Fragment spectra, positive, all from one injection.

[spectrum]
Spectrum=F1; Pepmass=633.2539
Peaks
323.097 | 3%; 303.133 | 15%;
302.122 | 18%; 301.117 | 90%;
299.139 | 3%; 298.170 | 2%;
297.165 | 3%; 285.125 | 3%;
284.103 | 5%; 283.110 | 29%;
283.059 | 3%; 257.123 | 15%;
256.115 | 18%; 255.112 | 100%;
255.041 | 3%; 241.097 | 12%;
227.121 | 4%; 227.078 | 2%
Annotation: Ion formula probably C33H37N4O9+. This spectrum alone may not be enough to confirm it. Observed at 3.7 min.
Peak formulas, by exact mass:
303.133: C16H19N2O4+
301.117: C16H17N2O4+
284.103: C15H14N3O3+
255.112: C15H15N2O2+
241.097: C14H13N2O2+

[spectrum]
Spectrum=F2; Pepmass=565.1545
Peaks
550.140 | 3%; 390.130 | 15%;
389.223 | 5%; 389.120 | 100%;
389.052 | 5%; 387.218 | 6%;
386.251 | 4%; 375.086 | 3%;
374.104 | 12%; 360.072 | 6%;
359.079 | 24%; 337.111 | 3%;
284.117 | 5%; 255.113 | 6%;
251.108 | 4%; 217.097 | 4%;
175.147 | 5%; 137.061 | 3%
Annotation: Likely formula C26H28O14 ([M+H]+, ion C26H29O14+). Observed at 3.8 min.
Peak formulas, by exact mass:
389.120: C20H21O8+
389.052: C18H13O10+
359.079: C11H19O13+
175.147: C13H19+

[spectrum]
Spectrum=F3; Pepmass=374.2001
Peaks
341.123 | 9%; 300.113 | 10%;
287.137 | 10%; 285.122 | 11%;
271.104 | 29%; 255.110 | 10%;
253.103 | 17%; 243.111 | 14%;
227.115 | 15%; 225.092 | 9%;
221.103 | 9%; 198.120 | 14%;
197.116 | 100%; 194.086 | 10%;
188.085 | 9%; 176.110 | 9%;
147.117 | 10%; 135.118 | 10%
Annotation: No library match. No formula scored well. Low-mass fragments fit 147.117 C11H15+, 135.118 C10H15+. Observed at 3.8 min.

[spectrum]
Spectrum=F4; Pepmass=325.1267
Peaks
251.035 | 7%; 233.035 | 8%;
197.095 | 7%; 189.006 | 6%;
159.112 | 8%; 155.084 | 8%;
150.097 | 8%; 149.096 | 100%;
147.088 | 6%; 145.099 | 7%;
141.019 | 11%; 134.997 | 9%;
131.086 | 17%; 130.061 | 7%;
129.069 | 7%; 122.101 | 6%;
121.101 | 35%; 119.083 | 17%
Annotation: Ion formula probably C16H21O7+. Observed at 3.8 min.
Peak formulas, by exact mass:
197.095: C14H13O+
155.084: C12H11+
149.096: C10H13O+
141.019: C6H5O4+
131.086: C10H11+
129.069: C10H9+
121.101: C9H13+

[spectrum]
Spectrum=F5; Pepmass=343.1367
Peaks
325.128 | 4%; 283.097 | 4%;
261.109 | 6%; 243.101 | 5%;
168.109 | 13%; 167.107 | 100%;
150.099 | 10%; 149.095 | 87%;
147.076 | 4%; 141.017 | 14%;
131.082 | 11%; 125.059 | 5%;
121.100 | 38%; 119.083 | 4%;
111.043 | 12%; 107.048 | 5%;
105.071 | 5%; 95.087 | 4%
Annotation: Ion formula probably C16H23O8+. This ion alone may not settle the call. Observed at 3.9 min.
Peak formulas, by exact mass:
325.128: C16H21O7+ (H2O lost)
261.109: C15H17O4+ (CH6O4 lost)
243.101: C15H15O3+
167.107: C10H15O2+
149.095: C10H13O+
141.017: C6H5O4+
125.059: C7H9O2+
121.100: C9H13+
111.043: C6H7O2+
107.048: C7H7O+
105.071: C8H9+

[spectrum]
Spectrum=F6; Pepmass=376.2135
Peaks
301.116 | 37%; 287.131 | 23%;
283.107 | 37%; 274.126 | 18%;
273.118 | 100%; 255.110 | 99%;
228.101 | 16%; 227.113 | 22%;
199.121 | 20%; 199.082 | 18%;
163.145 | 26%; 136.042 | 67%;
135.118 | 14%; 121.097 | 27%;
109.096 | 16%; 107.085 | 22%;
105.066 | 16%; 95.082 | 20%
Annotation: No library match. No formula scored well. Low-mass fragments fit 135.118 C10H15+. Observed at 4.0 min.

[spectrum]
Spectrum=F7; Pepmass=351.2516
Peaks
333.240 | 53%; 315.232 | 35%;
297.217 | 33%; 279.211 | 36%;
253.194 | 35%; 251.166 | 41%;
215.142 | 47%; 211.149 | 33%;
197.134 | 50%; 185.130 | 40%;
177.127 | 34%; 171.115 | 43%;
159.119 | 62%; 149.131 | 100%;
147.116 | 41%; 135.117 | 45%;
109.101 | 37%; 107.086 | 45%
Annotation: Likely formula C21H34O4 ([M+H]+, ion C21H35O4+). Observed at 4.0 min.
Peak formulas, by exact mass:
333.240: C21H33O3+ (H2O lost)
315.232: C21H31O2+ (2 H2O lost)
297.217: C21H29O+ (3 H2O lost)
279.211: C21H27+ (H8O4 lost)
253.194: C19H25+ (C2H10O4 lost)
251.166: C15H23O3+
185.130: C14H17+
177.127: C12H17O+
171.115: C13H15+
149.131: C11H17+
147.116: C11H15+
135.117: C10H15+
109.101: C8H13+
107.086: C8H11+
Ranked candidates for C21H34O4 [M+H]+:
Tetrahydrocorticosterone, CC12CC(O)C3C(CCC4CC(O)CCC43C)C1CCC2C(=O)CO (23%)
Pregnanetriolone, CC(O)C1(O)CCC2C3CCC4CC(O)CCC4(C)C3C(=O)CC21C (13%)
3,16,17-trihydroxy-17-acetyl-androstane, CC(=O)C1(O)C(O)CC2C3CCC4CC(O)CCC4(C)C3CCC21C (4%)
Tetrahydrodeoxycortisol, CC12CCC(O)CC1CCC1C2CCC2(C)C1CCC2(O)C(=O)CO (3%)
none of these (57%)

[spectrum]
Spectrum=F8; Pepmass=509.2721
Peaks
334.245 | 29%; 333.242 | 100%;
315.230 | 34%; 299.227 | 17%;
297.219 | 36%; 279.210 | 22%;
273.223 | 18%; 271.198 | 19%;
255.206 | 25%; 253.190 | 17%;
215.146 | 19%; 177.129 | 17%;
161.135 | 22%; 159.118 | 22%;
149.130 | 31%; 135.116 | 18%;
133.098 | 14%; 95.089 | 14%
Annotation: Ion formula probably C27H41O9+. A better scan would help confirm this. Observed at 4.0 min.
Peak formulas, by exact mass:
333.242: C21H33O3+
315.230: C21H31O2+
297.219: C21H29O+
279.210: C21H27+
273.223: C19H29O+
159.118: C12H15+
135.116: C10H15+

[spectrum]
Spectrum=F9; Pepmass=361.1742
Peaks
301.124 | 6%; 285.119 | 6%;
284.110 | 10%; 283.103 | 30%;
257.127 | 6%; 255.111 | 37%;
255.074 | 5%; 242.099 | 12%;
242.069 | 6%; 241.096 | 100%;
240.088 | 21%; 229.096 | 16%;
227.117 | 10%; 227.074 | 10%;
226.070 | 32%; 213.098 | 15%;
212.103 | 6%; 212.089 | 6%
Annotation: Likely formula C19H24N2O5 ([M+H]+, ion C19H25N2O5+). Observed at 4.2 min.
Peak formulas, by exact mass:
257.127: C15H17N2O2+
255.111: C15H15N2O2+
241.096: C14H13N2O2+
240.088: C11H14NO5+
229.096: C13H13N2O2+
227.117: C14H15N2O+
226.070: C10H12NO5+

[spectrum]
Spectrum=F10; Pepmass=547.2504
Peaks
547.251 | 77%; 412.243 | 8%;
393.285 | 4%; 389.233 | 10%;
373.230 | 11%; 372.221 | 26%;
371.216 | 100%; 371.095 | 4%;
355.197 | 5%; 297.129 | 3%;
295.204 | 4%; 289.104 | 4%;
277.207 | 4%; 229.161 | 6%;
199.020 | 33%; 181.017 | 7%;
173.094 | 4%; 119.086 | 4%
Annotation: Ion formula probably C27H40NaO10+. Observed at 4.2 min.
Peak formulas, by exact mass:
547.251: precursor
389.233: C23H33O5+
373.230: C21H34NaO4+
371.216: C21H32NaO4+
355.197: C15H31O9+
199.020: C6H8NaO6+
119.086: C9H11+

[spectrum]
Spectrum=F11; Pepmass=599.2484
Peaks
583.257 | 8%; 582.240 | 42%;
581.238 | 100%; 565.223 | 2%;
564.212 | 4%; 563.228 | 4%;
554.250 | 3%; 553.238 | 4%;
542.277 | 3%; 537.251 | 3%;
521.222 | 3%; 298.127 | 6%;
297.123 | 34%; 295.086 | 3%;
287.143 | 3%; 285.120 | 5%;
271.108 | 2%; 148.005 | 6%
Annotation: Likely formula C33H34N4O7 ([M+H]+, ion C33H35N4O7+). Observed at 4.3 min.
Peak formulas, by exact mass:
581.238: C33H33N4O6+ (H2O lost)
564.212: C33H30N3O6+ (H2O + NH3 lost)
563.228: C33H31N4O5+ (2 H2O lost)
553.238: C32H33N4O5+ (CH2O2 lost)
297.123: C17H17N2O3+

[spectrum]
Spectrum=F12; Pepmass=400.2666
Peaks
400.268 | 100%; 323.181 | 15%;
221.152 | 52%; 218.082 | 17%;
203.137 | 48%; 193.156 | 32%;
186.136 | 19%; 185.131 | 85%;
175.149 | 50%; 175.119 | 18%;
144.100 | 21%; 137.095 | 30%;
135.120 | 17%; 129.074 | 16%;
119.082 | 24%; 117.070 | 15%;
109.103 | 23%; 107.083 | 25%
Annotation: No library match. No formula scored well. Low-mass fragments fit 117.070 C9H9+. Observed at 4.4 min.

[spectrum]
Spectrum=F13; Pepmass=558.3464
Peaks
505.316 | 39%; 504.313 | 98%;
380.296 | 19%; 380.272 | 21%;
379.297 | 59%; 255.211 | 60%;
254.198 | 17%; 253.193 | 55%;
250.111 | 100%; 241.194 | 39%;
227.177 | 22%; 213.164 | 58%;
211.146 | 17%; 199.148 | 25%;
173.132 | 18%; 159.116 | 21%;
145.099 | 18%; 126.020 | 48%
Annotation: [M+H]+ of C29H51NO7S; a weak lead is CC(CCCC(C)C1CCC2C3C(O)CC4CC(O)CCC4(C)C3CC(O)C12C)C(=O)NCCS(=O)(=O)O or something close to it. Observed at 4.4 min.
Peak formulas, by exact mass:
504.313: C29H46NO4S+ (3 H2O lost)
379.297: C27H39O+
253.193: C19H25+
250.111: C10H20NO4S+
241.194: C18H25+
227.177: C17H23+
213.164: C16H21+
211.146: C16H19+
199.148: C15H19+
173.132: C13H17+
159.116: C12H15+
126.020: C2H8NO3S+
Ranked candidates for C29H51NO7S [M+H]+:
CC(CCCC(C)C1CCC2C3C(O)CC4CC(O)CCC4(C)C3CC(O)C12C)C(=O)NCCS(=O)(=O)O (27%)
CC(CCCC(C)C1C(O)CC2C3C(O)CC4CC(O)CCC4(C)C3CCC21C)C(=O)NCCS(=O)(=O)O (in silico) (6%)
CC(CCCC(C)C1CCC2C3C(O)CC4CC(O)CC(O)C4(C)C3CCC12C)C(=O)NCCS(=O)(=O)O (5%)
none of these (62%)

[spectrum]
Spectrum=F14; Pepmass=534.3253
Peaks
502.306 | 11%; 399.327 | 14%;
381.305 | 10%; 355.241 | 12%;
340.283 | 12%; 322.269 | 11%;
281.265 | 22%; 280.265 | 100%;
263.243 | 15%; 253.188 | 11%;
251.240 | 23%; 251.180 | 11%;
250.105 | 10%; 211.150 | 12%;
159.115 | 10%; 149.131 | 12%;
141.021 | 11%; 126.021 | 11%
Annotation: Ion formula probably C26H48NO10+. A better scan would help confirm this. Observed at 4.5 min.
Peak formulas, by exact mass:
340.283: C20H38NO3+
280.265: C18H34NO+
251.180: C19H23+
250.105: C13H16NO4+
159.115: C12H15+
149.131: C11H17+

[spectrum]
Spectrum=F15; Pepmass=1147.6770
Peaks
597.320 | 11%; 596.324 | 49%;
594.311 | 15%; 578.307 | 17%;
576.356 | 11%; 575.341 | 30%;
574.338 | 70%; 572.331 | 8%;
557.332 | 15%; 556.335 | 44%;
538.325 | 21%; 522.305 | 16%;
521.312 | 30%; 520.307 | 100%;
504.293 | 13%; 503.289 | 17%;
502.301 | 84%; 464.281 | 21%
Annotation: Ion formula probably C58H103N2O16S2+. Much of the strong signal is not assigned to this ion. Observed at 4.6 min.

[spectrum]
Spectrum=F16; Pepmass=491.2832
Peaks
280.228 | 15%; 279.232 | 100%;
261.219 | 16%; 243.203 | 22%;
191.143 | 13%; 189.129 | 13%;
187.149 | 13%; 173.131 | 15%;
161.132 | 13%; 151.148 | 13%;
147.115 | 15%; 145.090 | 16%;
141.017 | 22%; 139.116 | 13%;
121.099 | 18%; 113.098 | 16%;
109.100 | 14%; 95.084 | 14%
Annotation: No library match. No formula scored well. Low-mass fragments fit 151.148 C11H19+. Observed at 4.7 min.

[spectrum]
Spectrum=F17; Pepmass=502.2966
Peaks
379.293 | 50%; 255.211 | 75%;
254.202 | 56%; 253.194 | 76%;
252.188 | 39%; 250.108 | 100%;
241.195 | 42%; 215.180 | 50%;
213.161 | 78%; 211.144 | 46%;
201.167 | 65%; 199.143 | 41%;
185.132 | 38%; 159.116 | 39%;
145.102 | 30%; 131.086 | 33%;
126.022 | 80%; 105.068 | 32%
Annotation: Ion formula probably C29H44NO4S+. May be an in-source fragment. Observed at 4.8 min.
Peak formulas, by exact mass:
253.194: C19H25+
215.180: C16H23+
213.161: C16H21+
201.167: C12H25S+
185.132: C14H17+
159.116: C12H15+
145.102: C11H13+
131.086: C10H11+
126.022: C2H8NO3S+
105.068: C8H9+

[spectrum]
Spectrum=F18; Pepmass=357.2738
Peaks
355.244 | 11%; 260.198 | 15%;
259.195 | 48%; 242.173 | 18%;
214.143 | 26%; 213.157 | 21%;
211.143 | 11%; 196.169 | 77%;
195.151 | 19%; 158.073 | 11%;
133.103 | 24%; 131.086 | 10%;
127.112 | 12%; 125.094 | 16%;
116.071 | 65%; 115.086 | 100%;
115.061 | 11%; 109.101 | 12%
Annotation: Likely formula C19H36N2O4 ([M+H]+, ion C19H37N2O4+). Class: Carboxylic acids and derivatives. Observed at 5.0 min.
Peak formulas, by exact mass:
242.173: C13H24NO3+
214.143: C11H20NO3+
213.157: C11H21N2O2+
211.143: C11H19N2O2+
196.169: C12H22NO+
131.086: C10H11+
127.112: C8H15O+
125.094: C8H13O+
116.071: C5H10NO2+
115.086: C5H11N2O+
109.101: C8H13+
Ranked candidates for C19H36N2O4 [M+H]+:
2,5-bis(heptanoylamino)pentanoic acid, CCCCCCC(=O)NCCCC(NC(=O)CCCCCC)C(=O)O (39%)
CCCCCCCC(=O)CCCCCC(=O)NC(CCCN)C(=O)O (in silico) (5%)
none of these (56%)

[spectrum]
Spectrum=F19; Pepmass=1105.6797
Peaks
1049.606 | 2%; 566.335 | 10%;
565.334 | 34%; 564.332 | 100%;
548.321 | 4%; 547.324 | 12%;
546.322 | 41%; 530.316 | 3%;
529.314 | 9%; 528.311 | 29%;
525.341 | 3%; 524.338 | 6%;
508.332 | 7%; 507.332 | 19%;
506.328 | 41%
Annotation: Ion formula probably C58H102N2NaO12S2+. Much of the strong signal is not assigned to this ion. Observed at 5.2 min.

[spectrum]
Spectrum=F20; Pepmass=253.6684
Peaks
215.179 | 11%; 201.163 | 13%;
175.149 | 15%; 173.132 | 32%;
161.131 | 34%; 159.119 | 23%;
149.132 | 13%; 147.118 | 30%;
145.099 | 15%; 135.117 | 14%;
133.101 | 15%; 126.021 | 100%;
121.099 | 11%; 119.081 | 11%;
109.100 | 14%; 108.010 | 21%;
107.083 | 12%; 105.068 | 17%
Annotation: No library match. No formula scored well. Observed at 5.2 min.

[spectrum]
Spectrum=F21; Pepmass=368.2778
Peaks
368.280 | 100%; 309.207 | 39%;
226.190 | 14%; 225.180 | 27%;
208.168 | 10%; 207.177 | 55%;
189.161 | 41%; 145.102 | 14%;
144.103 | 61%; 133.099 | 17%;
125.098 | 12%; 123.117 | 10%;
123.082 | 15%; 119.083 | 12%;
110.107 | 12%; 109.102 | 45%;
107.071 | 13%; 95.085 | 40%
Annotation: Ion formula probably C21H38NO4+. Observed at 5.3 min.

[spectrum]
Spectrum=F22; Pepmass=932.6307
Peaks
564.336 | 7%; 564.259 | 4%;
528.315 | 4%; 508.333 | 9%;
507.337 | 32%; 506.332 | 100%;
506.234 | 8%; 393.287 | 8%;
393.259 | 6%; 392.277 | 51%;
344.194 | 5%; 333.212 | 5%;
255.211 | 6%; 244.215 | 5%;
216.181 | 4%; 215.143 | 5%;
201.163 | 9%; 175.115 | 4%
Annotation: The ion is C52H87N2O12+. What was isolated is the M+1 isotope of that ion. Observed at 5.3 min.

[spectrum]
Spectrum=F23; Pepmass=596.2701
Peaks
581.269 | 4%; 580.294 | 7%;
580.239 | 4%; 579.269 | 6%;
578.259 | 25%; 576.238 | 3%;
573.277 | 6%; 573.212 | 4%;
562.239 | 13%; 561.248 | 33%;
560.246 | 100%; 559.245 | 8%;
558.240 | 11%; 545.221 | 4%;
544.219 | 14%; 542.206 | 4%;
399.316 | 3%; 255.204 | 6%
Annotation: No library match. No formula scored well. Neutral losses: H2O to 578.259, 2 H2O to 560.246. Observed at 5.4 min.

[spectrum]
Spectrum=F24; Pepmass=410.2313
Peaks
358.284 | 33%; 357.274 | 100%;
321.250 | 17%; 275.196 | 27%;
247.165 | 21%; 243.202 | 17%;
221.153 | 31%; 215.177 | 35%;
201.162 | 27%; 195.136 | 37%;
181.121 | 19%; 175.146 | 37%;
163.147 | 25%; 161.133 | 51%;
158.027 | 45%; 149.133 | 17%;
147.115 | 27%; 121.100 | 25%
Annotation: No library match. No formula scored well. Low-mass fragments fit 161.133 C12H17+, 149.133 C11H17+. Observed at 5.6 min.

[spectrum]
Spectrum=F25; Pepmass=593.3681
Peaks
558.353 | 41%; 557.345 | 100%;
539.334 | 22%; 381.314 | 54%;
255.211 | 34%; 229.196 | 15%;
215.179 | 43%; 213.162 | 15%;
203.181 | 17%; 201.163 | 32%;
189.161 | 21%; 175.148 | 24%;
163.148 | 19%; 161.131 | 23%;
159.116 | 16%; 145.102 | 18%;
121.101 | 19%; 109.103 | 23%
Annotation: Ion formula probably C33H53O9+. This ion alone may not settle the call. Observed at 5.6 min.
Peak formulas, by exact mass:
557.345: C33H49O7+ (2 H2O lost)
539.334: C33H47O6+ (3 H2O lost)
381.314: C27H41O+
255.211: C19H27+
229.196: C17H25+
215.179: C16H23+
213.162: C16H21+
201.163: C15H21+
189.161: C14H21+
175.148: C13H19+
163.148: C12H19+
161.131: C12H17+
159.116: C12H15+
145.102: C11H13+
121.101: C9H13+

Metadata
Source given for the study: animalia
MS platform: maXis
Preparation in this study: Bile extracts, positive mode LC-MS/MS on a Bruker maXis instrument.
Method: positive mode LC-MS/MS, maXis
Material: bile
Data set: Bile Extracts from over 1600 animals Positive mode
